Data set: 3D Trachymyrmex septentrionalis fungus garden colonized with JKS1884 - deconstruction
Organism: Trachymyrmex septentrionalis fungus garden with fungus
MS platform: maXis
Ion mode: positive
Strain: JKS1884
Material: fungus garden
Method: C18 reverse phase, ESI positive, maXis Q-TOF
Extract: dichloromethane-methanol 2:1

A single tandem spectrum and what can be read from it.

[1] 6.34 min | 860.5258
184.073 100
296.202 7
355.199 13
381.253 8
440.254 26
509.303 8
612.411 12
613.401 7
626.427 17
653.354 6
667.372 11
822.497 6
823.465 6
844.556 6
Ion formula probably C44H79NO13P+.
Peak assignments: 626.427 = C34H60NO9+ | 612.411 = C33H58NO9+ | 509.303 = C28H46O6P+ | 355.199 = C18H29NO6+• | 296.202 = C20H26NO+ | 184.073 = C5H15NO4P+
